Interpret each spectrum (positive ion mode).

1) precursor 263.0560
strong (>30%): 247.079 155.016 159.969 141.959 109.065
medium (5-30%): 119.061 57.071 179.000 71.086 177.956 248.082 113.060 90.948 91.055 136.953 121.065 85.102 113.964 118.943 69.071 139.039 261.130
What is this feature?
Fragments with one fitting formula: 121.065 C8H9O+, 109.065 C7H9O+, 91.055 C7H7+. Retention 20.8 min.

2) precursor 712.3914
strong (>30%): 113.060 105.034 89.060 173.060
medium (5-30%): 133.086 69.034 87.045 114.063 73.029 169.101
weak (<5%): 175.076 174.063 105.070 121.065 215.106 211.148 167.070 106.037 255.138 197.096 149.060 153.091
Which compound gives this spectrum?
Fragments with one fitting formula: 113.060 C6H9O2+, 89.060 C4H9O2+, 87.045 C4H7O2+, 73.029 C3H5O2+, 69.034 C4H5O+. Often a marker: 89.060 (polyethylene glycol unit); isomers are possible. Retention 20.9 min.

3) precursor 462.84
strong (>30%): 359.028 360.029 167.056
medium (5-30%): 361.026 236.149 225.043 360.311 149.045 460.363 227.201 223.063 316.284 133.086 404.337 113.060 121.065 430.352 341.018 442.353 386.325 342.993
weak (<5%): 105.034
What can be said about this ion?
Reads as siloxane background ion. Confidence 0.95. Retention 21.0 min.

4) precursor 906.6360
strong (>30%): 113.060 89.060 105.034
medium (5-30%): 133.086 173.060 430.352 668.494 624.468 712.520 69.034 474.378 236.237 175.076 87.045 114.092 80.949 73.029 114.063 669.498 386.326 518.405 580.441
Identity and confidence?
Fragments with one fitting formula: 114.092 C6H12NO+, 113.060 C6H9O2+, 89.060 C4H9O2+, 87.045 C4H7O2+, 73.029 C3H5O2+, 69.034 C4H5O+. Often a marker: 89.060 (polyethylene glycol unit); isomers are possible. Retention 20.8 min.

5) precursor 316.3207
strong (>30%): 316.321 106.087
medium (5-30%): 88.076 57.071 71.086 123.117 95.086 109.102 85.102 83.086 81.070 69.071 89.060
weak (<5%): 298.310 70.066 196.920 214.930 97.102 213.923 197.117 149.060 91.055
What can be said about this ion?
Fragments with one fitting formula: 109.102 C8H13+, 106.087 C4H12NO2+, 97.102 C7H13+, 95.086 C7H11+, 91.055 C7H7+, 89.060 C4H9O2+, 88.076 C4H10NO+, 85.102 C6H13+, 83.086 C6H11+, 81.070 C6H9+, 71.086 C5H11+, 70.066 C4H8N+, 69.071 C5H9+. Often a marker: 89.060 (polyethylene glycol unit); isomers are possible. Retention 20.8 min.

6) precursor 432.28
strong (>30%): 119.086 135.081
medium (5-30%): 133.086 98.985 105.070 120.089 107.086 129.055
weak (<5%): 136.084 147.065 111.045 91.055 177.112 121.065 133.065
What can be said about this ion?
Fragments with one fitting formula: 129.055 C6H9O3+, 119.086 C9H11+, 107.086 C8H11+, 105.070 C8H9+. Retention 20.7 min.

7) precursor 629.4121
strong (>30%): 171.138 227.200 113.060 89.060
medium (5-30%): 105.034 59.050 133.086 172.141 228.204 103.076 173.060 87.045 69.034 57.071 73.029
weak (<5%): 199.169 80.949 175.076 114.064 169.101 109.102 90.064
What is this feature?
Fragments with one fitting formula: 113.060 C6H9O2+, 103.076 C5H11O2+, 89.060 C4H9O2+, 87.045 C4H7O2+, 73.029 C3H5O2+, 69.034 C4H5O+, 59.050 C3H7O+, 57.071 C4H9+. Often a marker: 89.060 (polyethylene glycol unit); isomers are possible. Retention 21.0 min.

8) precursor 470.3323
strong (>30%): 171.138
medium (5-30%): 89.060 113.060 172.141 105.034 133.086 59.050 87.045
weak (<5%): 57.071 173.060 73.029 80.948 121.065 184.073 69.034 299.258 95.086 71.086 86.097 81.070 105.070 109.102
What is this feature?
Fragments with one fitting formula: 113.060 C6H9O2+, 89.060 C4H9O2+, 87.045 C4H7O2+, 59.050 C3H7O+. Often a marker: 89.060 (polyethylene glycol unit); isomers are possible. Retention 20.8 min.

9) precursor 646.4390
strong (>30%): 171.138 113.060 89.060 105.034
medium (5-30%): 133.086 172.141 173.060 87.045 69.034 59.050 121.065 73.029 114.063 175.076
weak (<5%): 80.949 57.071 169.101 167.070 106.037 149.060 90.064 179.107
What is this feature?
Fragments with one fitting formula: 121.065 C8H9O+, 113.060 C6H9O2+, 89.060 C4H9O2+, 87.045 C4H7O2+, 73.029 C3H5O2+, 69.034 C4H5O+, 59.050 C3H7O+. Often a marker: 89.060 (polyethylene glycol unit); isomers are possible. Retention 20.9 min.

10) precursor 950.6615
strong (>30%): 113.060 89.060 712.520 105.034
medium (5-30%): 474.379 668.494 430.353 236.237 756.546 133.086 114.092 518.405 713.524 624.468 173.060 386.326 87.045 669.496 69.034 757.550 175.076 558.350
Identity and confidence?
Fragments with one fitting formula: 114.092 C6H12NO+, 113.060 C6H9O2+, 89.060 C4H9O2+, 87.045 C4H7O2+, 69.034 C4H5O+. Often a marker: 89.060 (polyethylene glycol unit); isomers are possible. Retention 20.8 min.

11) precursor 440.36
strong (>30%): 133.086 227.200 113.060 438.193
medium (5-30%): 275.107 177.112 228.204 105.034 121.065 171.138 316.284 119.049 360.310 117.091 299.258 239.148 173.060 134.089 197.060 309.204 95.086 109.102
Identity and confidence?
Fragments with one fitting formula: 121.065 C8H9O+, 117.091 C6H13O2+, 113.060 C6H9O2+, 109.102 C8H13+, 95.086 C7H11+. Retention 20.8 min.

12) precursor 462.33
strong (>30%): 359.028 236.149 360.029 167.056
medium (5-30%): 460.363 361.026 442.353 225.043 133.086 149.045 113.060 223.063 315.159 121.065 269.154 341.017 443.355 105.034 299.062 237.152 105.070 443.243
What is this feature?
Fragments with one fitting formula: 121.065 C8H9O+, 113.060 C6H9O2+, 105.070 C8H9+. Retention 20.8 min.

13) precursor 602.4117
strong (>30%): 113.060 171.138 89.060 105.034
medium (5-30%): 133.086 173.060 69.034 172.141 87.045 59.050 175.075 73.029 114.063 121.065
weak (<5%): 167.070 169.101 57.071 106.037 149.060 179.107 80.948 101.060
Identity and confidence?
Fragments with one fitting formula: 121.065 C8H9O+, 113.060 C6H9O2+, 89.060 C4H9O2+, 87.045 C4H7O2+, 73.029 C3H5O2+, 69.034 C4H5O+, 59.050 C3H7O+. Often a marker: 89.060 (polyethylene glycol unit); isomers are possible. Retention 20.9 min.

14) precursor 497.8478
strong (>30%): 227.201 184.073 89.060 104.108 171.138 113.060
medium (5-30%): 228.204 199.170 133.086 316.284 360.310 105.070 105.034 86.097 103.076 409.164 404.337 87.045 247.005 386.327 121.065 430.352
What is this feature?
Fragments with one fitting formula: 121.065 C8H9O+, 113.060 C6H9O2+, 105.070 C8H9+, 104.108 C5H14NO+, 103.076 C5H11O2+, 89.060 C4H9O2+, 87.045 C4H7O2+, 86.097 C5H12N+. Often a marker: 104.108 (choline), 89.060 (polyethylene glycol unit); isomers are possible. Retention 20.8 min.

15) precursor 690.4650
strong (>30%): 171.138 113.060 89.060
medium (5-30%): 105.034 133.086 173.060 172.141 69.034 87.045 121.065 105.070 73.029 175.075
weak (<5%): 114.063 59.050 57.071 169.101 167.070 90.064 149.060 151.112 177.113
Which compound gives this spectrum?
Fragments with one fitting formula: 121.065 C8H9O+, 113.060 C6H9O2+, 105.070 C8H9+, 89.060 C4H9O2+, 87.045 C4H7O2+, 73.029 C3H5O2+, 69.034 C4H5O+. Often a marker: 89.060 (polyethylene glycol unit); isomers are possible. Retention 20.9 min.

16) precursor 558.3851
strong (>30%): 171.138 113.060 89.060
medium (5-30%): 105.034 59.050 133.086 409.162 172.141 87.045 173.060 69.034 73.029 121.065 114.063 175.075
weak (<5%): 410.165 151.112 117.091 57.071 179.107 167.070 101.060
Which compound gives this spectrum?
Fragments with one fitting formula: 121.065 C8H9O+, 113.060 C6H9O2+, 89.060 C4H9O2+, 87.045 C4H7O2+, 73.029 C3H5O2+, 69.034 C4H5O+, 59.050 C3H7O+. Often a marker: 89.060 (polyethylene glycol unit); isomers are possible. Retention 20.8 min.

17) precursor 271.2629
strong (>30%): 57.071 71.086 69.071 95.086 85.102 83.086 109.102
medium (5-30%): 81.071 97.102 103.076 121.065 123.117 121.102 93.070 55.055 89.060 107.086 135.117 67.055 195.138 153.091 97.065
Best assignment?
Fragments with one fitting formula: 103.076 C5H11O2+, 97.102 C7H13+, 89.060 C4H9O2+, 85.102 C6H13+, 83.086 C6H11+, 71.086 C5H11+, 69.071 C5H9+, 67.055 C5H7+. Often a marker: 89.060 (polyethylene glycol unit); isomers are possible. Retention 20.8 min.

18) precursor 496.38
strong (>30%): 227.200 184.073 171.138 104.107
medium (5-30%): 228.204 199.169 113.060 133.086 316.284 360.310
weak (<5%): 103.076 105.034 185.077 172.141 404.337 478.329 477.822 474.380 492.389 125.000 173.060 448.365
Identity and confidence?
Fragments with one fitting formula: 113.060 C6H9O2+, 104.107 C5H14NO+. Often a marker: 104.107 (choline); isomers are possible. Retention 20.9 min.

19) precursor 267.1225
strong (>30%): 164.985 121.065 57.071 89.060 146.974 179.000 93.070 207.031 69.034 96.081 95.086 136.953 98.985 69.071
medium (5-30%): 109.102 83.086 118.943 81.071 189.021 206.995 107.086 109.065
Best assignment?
Fragments with one fitting formula: 121.065 C8H9O+, 109.102 C8H13+, 109.065 C7H9O+, 107.086 C8H11+, 96.081 C6H10N+, 95.086 C7H11+, 93.070 C7H9+, 89.060 C4H9O2+, 83.086 C6H11+, 81.071 C6H9+, 69.071 C5H9+, 69.034 C4H5O+, 57.071 C4H9+. Often a marker: 89.060 (polyethylene glycol unit); isomers are possible. Retention 20.8 min.

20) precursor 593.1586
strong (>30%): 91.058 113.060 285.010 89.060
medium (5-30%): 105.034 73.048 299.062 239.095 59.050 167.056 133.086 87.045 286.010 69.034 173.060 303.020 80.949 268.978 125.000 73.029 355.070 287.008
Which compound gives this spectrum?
Fragments with one fitting formula: 113.060 C6H9O2+, 89.060 C4H9O2+, 87.045 C4H7O2+, 73.029 C3H5O2+, 69.034 C4H5O+, 59.050 C3H7O+. Often a marker: 89.060 (polyethylene glycol unit); isomers are possible. Retention 21.0 min.

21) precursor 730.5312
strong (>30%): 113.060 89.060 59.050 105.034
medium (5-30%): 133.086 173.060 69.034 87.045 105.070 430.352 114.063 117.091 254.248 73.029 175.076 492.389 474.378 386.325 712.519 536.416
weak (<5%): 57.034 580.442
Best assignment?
Fragments with one fitting formula: 117.091 C6H13O2+, 113.060 C6H9O2+, 105.070 C8H9+, 89.060 C4H9O2+, 87.045 C4H7O2+, 73.029 C3H5O2+, 69.034 C4H5O+, 59.050 C3H7O+. Often a marker: 89.060 (polyethylene glycol unit); isomers are possible. Retention 20.8 min.

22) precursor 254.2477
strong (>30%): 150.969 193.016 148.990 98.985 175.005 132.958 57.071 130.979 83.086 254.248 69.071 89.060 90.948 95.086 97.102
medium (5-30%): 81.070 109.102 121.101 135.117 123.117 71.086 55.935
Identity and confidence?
Fragments with one fitting formula: 123.117 C9H15+, 109.102 C8H13+, 97.102 C7H13+, 95.086 C7H11+, 83.086 C6H11+, 81.070 C6H9+, 71.086 C5H11+, 69.071 C5H9+. Retention 20.8 min.

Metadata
Sample origin: Entotheonella (enriched from Theonella swinhoei)
Acquired on: Q Exactive
Study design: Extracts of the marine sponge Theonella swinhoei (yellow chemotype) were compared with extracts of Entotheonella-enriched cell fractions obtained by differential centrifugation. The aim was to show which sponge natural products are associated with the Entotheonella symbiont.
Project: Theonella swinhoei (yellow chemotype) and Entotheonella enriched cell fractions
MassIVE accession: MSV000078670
